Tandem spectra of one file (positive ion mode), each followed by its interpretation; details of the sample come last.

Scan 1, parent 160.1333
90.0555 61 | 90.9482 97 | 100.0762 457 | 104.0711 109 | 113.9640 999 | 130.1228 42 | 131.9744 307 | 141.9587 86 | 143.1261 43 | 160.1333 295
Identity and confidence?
Composition C8H18NO2+; not identified further. Much of the strong signal is not assigned to this ion. Observed at 0.9 min.

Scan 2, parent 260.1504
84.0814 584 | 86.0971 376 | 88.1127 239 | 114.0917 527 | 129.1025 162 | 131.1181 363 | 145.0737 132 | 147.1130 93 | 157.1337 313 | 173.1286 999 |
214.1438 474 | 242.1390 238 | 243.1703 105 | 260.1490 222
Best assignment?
Ion formula probably C12H22NO5+. A better scan would help confirm this. Observed at 0.6 min.
Fragment ions: m/z 84.0814 C5H10N+ | m/z 86.0971 C5H12N+ | m/z 88.1127 C5H14N+ | m/z 114.0917 C6H12NO+ | m/z 214.1438 C11H20NO3+ loss of CH2O2 | m/z 242.1390 C12H20NO4+ loss of H2O | m/z 260.1490 C12H22NO5+ precursor

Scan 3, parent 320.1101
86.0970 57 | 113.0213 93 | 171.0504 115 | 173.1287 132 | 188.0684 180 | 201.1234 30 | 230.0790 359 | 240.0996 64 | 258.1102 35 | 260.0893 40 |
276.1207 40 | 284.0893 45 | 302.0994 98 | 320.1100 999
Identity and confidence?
[M+Na]+ of C14H19NO6, probably O=C(O)C(Cc1ccccc1)NCC(=O)C(O)C(O)CO. Class: Carboxylic acids and derivatives. Observed at 0.9 min.
Fragment ions: m/z 86.0970 C5H12N+ | m/z 113.0213 C3H6NaO3+ | m/z 188.0684 C9H11NNaO2+ | m/z 230.0790 C11H13NNaO3+ loss of C3H6O3 | m/z 240.0996 C13H15NNaO2+ loss of CH4O4 | m/z 258.1102 C13H17NNaO3+ loss of CH2O3 | m/z 260.0893 C12H15NNaO4+ loss of C2H4O2 | m/z 276.1207 C13H19NNaO4+ loss of CO2 | m/z 302.0994 C14H17NNaO5+ loss of H2O | m/z 320.1100 C14H19NNaO6+ precursor
Possible structures for C14H19NO6 [M+Na]+ (probability): O=C(O)C(Cc1ccccc1)NCC(=O)C(O)C(O)CO 0.70 | O=C(O)C(Cc1ccccc1)NC1OC(CO)C(O)C1O 0.03 | O=C(O)C(Cc1ccccc1)NCC1(O)OCC(O)C1O 0.03 | other 0.24

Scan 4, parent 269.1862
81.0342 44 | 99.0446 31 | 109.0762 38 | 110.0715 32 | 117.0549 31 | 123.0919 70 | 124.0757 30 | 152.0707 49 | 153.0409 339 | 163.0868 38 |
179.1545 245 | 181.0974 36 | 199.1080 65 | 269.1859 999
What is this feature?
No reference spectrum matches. Formula: undetermined. By mass alone: 152.0707 C8H10NO2+, 124.0757 C7H10NO+, 123.0919 C7H11N2+, 117.0549 C5H9O3+, 109.0762 C6H9N2+, 99.0446 C5H7O2+, 81.0342 C5H5O+. Observed at 0.9 min.

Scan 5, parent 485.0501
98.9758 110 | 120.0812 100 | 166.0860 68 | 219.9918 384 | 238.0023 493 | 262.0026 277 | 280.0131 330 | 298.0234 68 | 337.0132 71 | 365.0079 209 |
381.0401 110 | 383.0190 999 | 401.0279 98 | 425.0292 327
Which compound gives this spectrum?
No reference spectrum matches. Formula: undetermined. Precursor loses C2H4O2 to 425.0292. By mass alone: 120.0812 C8H10N+. Observed at 0.7 min.

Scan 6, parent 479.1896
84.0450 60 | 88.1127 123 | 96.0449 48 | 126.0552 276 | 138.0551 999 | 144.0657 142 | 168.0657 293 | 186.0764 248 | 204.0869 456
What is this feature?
[M+H-H2O]+ of C19H32N2O13; probably (NAG)(NAM)-None, CC(=O)NC1C(OC2C(CO)OC(O)C(NC(C)=O)C2OC(C)C(=O)O)OC(CO)C(O)C1O or a near isomer. Class: Organooxygen compounds. Observed at 0.6 min.
Fragment ions: m/z 84.0450 C4H6NO+ | m/z 88.1127 C5H14N+ | m/z 96.0449 C5H6NO+ | m/z 126.0552 C6H8NO2+ | m/z 138.0551 C7H8NO2+ | m/z 144.0657 C6H10NO3+ | m/z 168.0657 C8H10NO3+ | m/z 186.0764 C8H12NO4+ | m/z 204.0869 C8H14NO5+
Possible structures (probability): (NAG)(NAM)-None, CC(=O)NC1C(OC2C(CO)OC(O)C(NC(C)=O)C2OC(C)C(=O)O)OC(CO)C(O)C1O as [M+H-H2O]+ 0.24 | (NAG)(anNAM)-None, CC(=O)NC1C(OC2C3COC(O3)C(NC(C)=O)C2OC(C)C(=O)O)OC(CO)C(O)C1O as [M+H]+ 0.07 | beta-MurNAc-(1->4)-GlcpNAc, CC(=O)NC1C(O)OC(CO)C(OC2OC(CO)C(O)C(OC(C)C(=O)O)C2NC(C)=O)C1O as [M+H-H2O]+ 0.07 | CC(=O)NC1C(OC(=O)C(C)OC2C(O)C(CO)OC(O)C2NC(C)=O)OC(CO)C(O)C1O as [M+H-H2O]+ 0.03 | other 0.59

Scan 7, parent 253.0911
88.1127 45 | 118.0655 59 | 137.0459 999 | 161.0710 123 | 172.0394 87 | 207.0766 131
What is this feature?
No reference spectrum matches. Formula: undetermined. Observed at 0.6 min.

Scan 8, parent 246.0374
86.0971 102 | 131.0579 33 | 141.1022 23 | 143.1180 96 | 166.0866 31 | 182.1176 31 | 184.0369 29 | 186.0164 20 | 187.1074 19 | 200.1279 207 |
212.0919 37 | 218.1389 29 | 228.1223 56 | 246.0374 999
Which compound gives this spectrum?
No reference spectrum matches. Formula: undetermined. Observed at 0.7 min.

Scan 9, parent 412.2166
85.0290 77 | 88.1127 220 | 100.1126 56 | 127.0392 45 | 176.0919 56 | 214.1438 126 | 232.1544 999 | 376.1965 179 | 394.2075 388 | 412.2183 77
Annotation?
Ion C17H34NO10+, likely [M+H]+ of C17H33NO10; structure open. Class: Organooxygen compounds. Observed at 0.6 min.
Fragment ions: m/z 85.0290 C4H5O2+ | m/z 88.1127 C5H14N+ | m/z 100.1126 C6H14N+ | m/z 127.0392 C6H7O3+ | m/z 176.0919 C7H14NO4+ | m/z 214.1438 C11H20NO3+ | m/z 232.1544 C11H22NO4+ | m/z 376.1965 C17H30NO8+ loss of 2 H2O | m/z 394.2075 C17H32NO9+ loss of H2O | m/z 412.2183 C17H34NO10+ precursor

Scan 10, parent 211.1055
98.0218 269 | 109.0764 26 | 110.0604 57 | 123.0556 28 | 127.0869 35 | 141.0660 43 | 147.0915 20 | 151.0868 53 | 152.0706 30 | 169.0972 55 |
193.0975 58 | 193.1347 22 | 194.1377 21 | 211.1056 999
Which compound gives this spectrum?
Ion C8H16N2NaO3+, likely [M+Na]+ of C8H16N2O3; structure open. Class: Carboxylic acids and derivatives. Another ion of the same compound would help confirm this. Observed at 1.0 min.
Fragment ions: m/z 98.0218 C2H5NNaO2+ | m/z 109.0764 C6H9N2+ | m/z 110.0604 C6H8NO+ | m/z 123.0556 C6H7N2O+ loss of C2H9NaO2 | m/z 127.0869 C6H11N2O+ loss of C2H5NaO2 | m/z 141.0660 C6H9N2O2+ loss of C2H7NaO | m/z 151.0868 C8H11N2O+ loss of H5NaO2 | m/z 152.0706 C8H10NO2+ loss of H6NNaO | m/z 169.0972 C8H13N2O2+ loss of H3NaO | m/z 211.1056 C8H16N2NaO3+ precursor

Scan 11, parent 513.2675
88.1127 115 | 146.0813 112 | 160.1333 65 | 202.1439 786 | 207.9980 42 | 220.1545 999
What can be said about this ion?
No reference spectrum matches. Formula: undetermined. By mass alone: 160.1333 C8H18NO2+, 146.0813 C6H12NO3+, 88.1127 C5H14N+. Observed at 0.6 min.

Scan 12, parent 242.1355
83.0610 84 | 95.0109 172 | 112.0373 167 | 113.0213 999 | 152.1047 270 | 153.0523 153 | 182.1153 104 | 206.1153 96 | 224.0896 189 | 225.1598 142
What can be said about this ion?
Ion formula probably C10H21NNaO4+. Observed at 0.9 min.
Fragment ions: m/z 95.0109 C3H4NaO2+ | m/z 112.0373 C3H7NNaO2+ | m/z 113.0213 C3H6NaO3+ | m/z 152.1047 C7H15NNaO+ loss of C3H6O3 | m/z 153.0523 C6H10NaO3+ loss of C4H11NO | m/z 182.1153 C8H17NNaO2+ loss of C2H4O2

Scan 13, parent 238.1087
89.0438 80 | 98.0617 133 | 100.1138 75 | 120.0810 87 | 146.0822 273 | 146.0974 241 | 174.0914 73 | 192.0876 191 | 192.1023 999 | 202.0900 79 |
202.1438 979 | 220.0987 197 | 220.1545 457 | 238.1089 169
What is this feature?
Ion C12H16NO4+, likely [M+H]+ of C12H15NO4; structure open. Observed at 0.8 min.

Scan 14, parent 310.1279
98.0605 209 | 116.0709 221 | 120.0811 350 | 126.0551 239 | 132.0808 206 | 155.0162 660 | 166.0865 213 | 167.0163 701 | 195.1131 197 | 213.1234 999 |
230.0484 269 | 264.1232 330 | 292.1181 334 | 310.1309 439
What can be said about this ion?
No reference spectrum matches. Formula: undetermined. Precursor loses H2O to 292.1181, CH2O2 to 264.1232. By mass alone: 132.0808 C9H10N+, 126.0551 C6H8NO2+, 120.0811 C8H10N+, 116.0709 C5H10NO2+, 98.0605 C5H8NO+. Often a marker: 120.0811 (phenylalanine immonium); isomers are possible. Observed at 0.8 min.

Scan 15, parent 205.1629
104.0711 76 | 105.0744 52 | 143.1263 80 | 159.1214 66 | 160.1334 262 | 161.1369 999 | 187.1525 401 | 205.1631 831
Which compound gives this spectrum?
Composition C10H22NO3+; not identified further. What was isolated is the M+1 isotope of that ion. Observed at 0.9 min.

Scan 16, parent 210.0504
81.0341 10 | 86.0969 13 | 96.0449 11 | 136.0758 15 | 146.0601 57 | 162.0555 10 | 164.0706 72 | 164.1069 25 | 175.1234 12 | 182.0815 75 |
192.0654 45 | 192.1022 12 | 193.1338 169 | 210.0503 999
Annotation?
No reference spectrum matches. Formula: undetermined. By mass alone: 96.0449 C5H6NO+, 81.0341 C5H5O+. Observed at 0.8 min.

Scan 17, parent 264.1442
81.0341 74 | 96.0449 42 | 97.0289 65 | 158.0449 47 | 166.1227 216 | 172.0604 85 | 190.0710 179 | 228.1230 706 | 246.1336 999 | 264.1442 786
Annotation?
Tentatively 3,4,5,6-tetrahydroxy-N-(3-methylbutyl)oxane-2-carboxamide, CC(C)CCNC(=O)C1OC(O)C(O)C(O)C1O or a related isomer (C11H21NO6, [M+H]+). Class: Organooxygen compounds. Observed at 0.8 min.
Fragment ions: m/z 81.0341 C5H5O+ | m/z 96.0449 C5H6NO+ | m/z 97.0289 C5H5O2+ | m/z 166.1227 C10H16NO+ loss of CH6O5 | m/z 190.0710 C7H12NO5+ loss of C4H10O | m/z 228.1230 C11H18NO4+ loss of 2 H2O | m/z 246.1336 C11H20NO5+ loss of H2O | m/z 264.1442 C11H22NO6+ precursor
Possible structures for C11H21NO6 [M+H]+ (probability): 3,4,5,6-tetrahydroxy-N-(3-methylbutyl)oxane-2-carboxamide, CC(C)CCNC(=O)C1OC(O)C(O)C(O)C1O 0.58 | 3,4,5,6-tetrahydroxy-N-pentyloxane-2-carboxamide, CCCCCNC(=O)C1OC(O)C(O)C(O)C1O 0.15 | other 0.27

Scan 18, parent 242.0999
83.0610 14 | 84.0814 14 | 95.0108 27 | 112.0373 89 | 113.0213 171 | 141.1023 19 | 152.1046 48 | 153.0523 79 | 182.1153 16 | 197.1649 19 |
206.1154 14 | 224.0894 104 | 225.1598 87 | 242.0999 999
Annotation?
[M+Na]+ of C9H17NO5, probably pantothenic acid, CC(C)(CO)C(O)C(=O)NCCC(=O)O. A better scan would help confirm this. Observed at 1.0 min.
Fragment ions: m/z 84.0814 C5H10N+ | m/z 95.0108 C3H4NaO2+ | m/z 112.0373 C3H7NNaO2+ | m/z 113.0213 C3H6NaO3+ | m/z 152.1046 C7H15NNaO+ loss of C2H2O4 | m/z 153.0523 C6H10NaO3+ loss of C3H7NO2 | m/z 224.0894 C9H15NNaO4+ loss of H2O | m/z 242.0999 C9H17NNaO5+ precursor
Possible structures for C9H17NO5 [M+Na]+ (probability): pantothenic acid, CC(C)(CO)C(O)C(=O)NCCC(=O)O 0.79 | other 0.21

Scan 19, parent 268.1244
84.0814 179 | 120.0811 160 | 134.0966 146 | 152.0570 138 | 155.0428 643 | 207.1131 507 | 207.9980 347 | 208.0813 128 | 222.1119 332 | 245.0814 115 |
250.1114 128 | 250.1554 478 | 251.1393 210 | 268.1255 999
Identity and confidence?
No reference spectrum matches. Formula: undetermined. Observed at 0.9 min.

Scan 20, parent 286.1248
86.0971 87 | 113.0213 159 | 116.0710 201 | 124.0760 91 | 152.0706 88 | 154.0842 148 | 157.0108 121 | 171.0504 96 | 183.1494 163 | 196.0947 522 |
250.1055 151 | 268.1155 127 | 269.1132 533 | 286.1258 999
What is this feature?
Ion C11H21NNaO6+, likely [M+Na]+ of C11H21NO6; structure open. Observed at 0.7 min.
Fragment ions: m/z 86.0971 C5H12N+ | m/z 113.0213 C3H6NaO3+ | m/z 116.0710 C5H10NO2+ | m/z 124.0760 C7H10NO+ | m/z 152.0706 C8H10NO2+ | m/z 154.0842 C6H13NNaO2+ | m/z 157.0108 C4H6NaO5+ | m/z 196.0947 C8H15NNaO3+ loss of C3H6O3 | m/z 268.1155 C11H19NNaO5+ loss of H2O | m/z 286.1258 C11H21NNaO6+ precursor

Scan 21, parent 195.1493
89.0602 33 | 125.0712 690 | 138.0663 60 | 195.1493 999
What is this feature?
Ion formula probably C11H19N2O+. Observed at 1.0 min.
Fragment ions: m/z 125.0712 C6H9N2O+ loss of C5H10 | m/z 195.1493 C11H19N2O+ precursor

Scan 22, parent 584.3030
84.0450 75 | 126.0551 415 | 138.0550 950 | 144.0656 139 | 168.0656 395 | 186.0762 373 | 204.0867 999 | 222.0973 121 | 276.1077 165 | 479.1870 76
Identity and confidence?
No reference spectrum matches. Formula: undetermined. By mass alone: 144.0656 C6H10NO3+, 138.0550 C7H8NO2+, 126.0551 C6H8NO2+, 84.0450 C4H6NO+. Observed at 0.5 min.

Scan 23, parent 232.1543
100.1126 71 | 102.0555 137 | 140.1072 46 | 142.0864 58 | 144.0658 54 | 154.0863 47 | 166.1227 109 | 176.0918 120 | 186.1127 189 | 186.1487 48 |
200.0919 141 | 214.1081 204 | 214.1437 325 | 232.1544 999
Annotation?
Ion formula probably C11H22NO4+. Observed at 0.7 min.
Fragment ions: m/z 100.1126 C6H14N+ | m/z 102.0555 C4H8NO2+ | m/z 140.1072 C8H14NO+ loss of C3H8O3 | m/z 142.0864 C7H12NO2+ loss of C4H10O2 | m/z 144.0658 C6H10NO3+ loss of C5H12O | m/z 154.0863 C8H12NO2+ loss of C3H10O2 | m/z 166.1227 C10H16NO+ loss of CH6O3 | m/z 176.0918 C7H14NO4+ loss of C4H8 | m/z 186.1127 C9H16NO3+ loss of C2H6O | m/z 186.1487 C10H20NO2+ loss of CH2O2 | m/z 214.1437 C11H20NO3+ loss of H2O | m/z 232.1544 C11H22NO4+ precursor

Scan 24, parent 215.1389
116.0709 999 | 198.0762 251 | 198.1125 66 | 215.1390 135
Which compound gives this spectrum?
Tentatively Valylproline, CC(C)C(N)C(=O)N1CCCC1C(=O)O or a related isomer (C10H18N2O3, [M+H]+). Class: Carboxylic acids and derivatives. Observed at 0.7 min.
Fragment ions: m/z 116.0709 C5H10NO2+ loss of C5H9NO | m/z 198.1125 C10H16NO3+ loss of NH3 | m/z 215.1390 C10H19N2O3+ precursor

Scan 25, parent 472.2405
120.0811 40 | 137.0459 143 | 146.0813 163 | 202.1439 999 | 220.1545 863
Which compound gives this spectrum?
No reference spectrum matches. Formula candidates: C20H34N5O8+ (100% of fragment height); C19H38NO12+ (90% of fragment height). By mass alone: 146.0813 C6H12NO3+, 137.0459 C5H5N4O+. Observed at 0.7 min.

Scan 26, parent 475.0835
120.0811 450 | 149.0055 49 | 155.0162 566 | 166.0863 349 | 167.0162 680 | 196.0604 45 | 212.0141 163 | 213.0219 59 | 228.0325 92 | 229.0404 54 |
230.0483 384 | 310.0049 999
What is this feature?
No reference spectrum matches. Formula candidates: C18H23N2O9S2+ (100% of fragment height). Top candidate: [M+H]+ of C18H22N2O9S2. If C18H23N2O9S2+: fragments: 310.0049 C9H12NO7S2+, 230.0483 C9H12NO4S+, 228.0325 C9H10NO4S+, 213.0219 C9H9O4S+, 196.0604 C9H10NO4+, 167.0162 C8H7O2S+, 166.0863 C9H12NO2+, 155.0162 C7H7O2S+, 149.0055 C8H5OS+, 120.0811 C8H10N+. Observed at 0.7 min.

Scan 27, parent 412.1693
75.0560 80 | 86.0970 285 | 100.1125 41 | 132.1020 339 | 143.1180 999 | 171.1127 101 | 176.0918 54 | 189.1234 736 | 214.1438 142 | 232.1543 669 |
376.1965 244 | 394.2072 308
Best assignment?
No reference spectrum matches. Formula: undetermined. By mass alone: 143.1180 C7H15N2O+, 132.1020 C6H14NO2+, 86.0970 C5H12N+, 75.0560 C2H7N2O+. Often a marker: 86.0970 (leucine or isoleucine immonium); isomers are possible. Observed at 0.8 min.

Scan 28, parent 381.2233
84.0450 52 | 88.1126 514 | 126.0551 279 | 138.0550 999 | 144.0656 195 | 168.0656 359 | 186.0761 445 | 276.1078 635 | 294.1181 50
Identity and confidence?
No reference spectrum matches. Formula: undetermined. By mass alone: 144.0656 C6H10NO3+, 126.0551 C6H8NO2+, 88.1126 C5H14N+, 84.0450 C4H6NO+. Observed at 0.5 min.

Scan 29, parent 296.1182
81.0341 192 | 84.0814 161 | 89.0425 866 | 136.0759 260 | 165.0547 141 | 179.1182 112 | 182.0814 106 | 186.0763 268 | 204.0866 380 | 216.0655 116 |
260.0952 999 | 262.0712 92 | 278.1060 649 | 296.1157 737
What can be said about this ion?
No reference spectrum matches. Formula: undetermined. By mass alone: 136.0759 C8H10NO+, 84.0814 C5H10N+, 81.0341 C5H5O+. Often a marker: 136.0759 (tyrosine immonium), 84.0814 (lysine or pipecolate immonium); isomers are possible. Observed at 0.7 min.

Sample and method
Sample origin: Mus musculus
Instrument: Q Exactive
Study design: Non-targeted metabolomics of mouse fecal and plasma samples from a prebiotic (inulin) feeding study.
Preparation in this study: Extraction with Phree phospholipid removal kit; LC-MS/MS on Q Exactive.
Extract: Phree phospholipid removal kit
Material: feces
Treatment: inulin prebiotic
Title: Plasma and Fecal Samples
Keywords: metabolomics, plasma
